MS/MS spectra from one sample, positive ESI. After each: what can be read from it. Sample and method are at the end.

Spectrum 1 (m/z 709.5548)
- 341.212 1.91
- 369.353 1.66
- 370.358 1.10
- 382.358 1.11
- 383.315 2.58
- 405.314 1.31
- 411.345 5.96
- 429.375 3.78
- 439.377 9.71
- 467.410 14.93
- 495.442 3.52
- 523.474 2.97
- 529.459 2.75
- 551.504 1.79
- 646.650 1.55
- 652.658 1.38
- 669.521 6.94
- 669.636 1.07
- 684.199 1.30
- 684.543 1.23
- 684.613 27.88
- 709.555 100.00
Best ion formula, uncertain: C47H74NaO3+. Another ion of the same compound would help confirm this. Retention 551 s.

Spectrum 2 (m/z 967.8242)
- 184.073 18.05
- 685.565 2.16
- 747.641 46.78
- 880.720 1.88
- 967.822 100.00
Best ion formula, uncertain: C57H112N2O7P+. Retention 554 s.
Assigned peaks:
- 184.073: C5H15NO4P+
- 685.565: C39H78N2O5P+
- 880.720: C52H99NO7P+ loss of C5H13N
- 967.822: C57H112N2O7P+ (precursor)

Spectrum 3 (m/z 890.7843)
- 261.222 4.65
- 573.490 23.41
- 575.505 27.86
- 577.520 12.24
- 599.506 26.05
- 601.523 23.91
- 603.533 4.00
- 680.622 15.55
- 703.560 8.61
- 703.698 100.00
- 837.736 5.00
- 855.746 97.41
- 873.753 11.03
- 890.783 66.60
Best ion formula, uncertain: C55H104NO7+. Retention 557 s.
Assigned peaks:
- 261.222: C18H29O+
- 573.490: C37H65O4+
- 575.505: C37H67O4+
- 577.520: C37H69O4+
- 601.523: C39H69O4+
- 603.533: C39H71O4+
- 680.622: C42H82NO5+
- 703.698: C47H91O3+ loss of C8H13NO4
- 837.736: C55H97O5+ loss of 2 H2O + NH3
- 855.746: C55H99O6+ loss of H2O + NH3
- 873.753: C55H101O7+ loss of NH3
- 890.783: C55H104NO7+ (precursor)

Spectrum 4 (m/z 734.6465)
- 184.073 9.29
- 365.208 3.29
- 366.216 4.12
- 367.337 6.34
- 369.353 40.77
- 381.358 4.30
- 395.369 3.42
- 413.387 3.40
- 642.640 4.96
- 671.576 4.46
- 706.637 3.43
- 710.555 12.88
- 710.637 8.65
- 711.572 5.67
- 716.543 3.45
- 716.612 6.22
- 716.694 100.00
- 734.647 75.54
Composition C49H84NO3+; not identified further. This scan alone may not settle the call. Retention 558 s.

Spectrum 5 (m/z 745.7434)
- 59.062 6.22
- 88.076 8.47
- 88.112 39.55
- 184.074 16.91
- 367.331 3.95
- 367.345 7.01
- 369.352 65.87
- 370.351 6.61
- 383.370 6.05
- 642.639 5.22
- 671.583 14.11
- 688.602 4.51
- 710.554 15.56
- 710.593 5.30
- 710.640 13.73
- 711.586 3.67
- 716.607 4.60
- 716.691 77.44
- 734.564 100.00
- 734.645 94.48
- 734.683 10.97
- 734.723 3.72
By mass alone: 88.112 C5H14N+, 88.076 C4H10NO+. No formula scored well. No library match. Retention 558 s.

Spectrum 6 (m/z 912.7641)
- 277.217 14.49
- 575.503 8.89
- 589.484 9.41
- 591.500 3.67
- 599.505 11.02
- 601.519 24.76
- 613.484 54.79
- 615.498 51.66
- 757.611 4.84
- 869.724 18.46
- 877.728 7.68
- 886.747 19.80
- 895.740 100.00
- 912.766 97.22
Best ion formula, uncertain: C57H102NO7+. Retention 559 s.
Assigned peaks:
- 277.217: C18H29O2+
- 575.503: C37H67O4+
- 589.484: C37H65O5+
- 599.505: C39H67O4+
- 601.519: C39H69O4+
- 613.484: C39H65O5+
- 615.498: C39H67O5+
- 869.724: C55H97O7+ loss of C2H5N
- 877.728: C57H97O6+ loss of H2O + NH3
- 886.747: C55H100NO7+ loss of C2H2
- 895.740: C57H99O7+ loss of NH3
- 912.766: C57H102NO7+ (precursor)

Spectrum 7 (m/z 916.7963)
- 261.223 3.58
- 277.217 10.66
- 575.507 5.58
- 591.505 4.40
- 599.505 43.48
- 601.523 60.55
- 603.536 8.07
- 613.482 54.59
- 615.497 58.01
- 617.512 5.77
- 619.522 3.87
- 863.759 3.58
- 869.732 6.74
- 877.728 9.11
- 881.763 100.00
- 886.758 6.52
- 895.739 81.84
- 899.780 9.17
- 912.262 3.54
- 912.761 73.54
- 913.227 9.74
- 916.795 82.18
Best ion formula, uncertain: C57H106NO7+. Retention 559 s.
Assigned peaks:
- 277.217: C18H29O2+
- 575.507: C37H67O4+
- 599.505: C39H67O4+
- 601.523: C39H69O4+
- 603.536: C39H71O4+
- 615.497: C39H67O5+
- 617.512: C39H69O5+
- 881.763: C57H101O6+ loss of H2O + NH3
- 916.795: C57H106NO7+ (precursor)

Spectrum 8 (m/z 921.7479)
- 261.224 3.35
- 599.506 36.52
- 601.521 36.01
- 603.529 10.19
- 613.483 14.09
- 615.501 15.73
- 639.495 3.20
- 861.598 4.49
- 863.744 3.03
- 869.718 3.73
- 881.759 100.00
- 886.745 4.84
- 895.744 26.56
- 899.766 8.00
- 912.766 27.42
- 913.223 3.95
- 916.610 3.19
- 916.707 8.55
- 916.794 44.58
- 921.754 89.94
Best ion formula, uncertain: C57H102NaO7+. Retention 559 s.

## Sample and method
Run type: pooled QC
Dataset: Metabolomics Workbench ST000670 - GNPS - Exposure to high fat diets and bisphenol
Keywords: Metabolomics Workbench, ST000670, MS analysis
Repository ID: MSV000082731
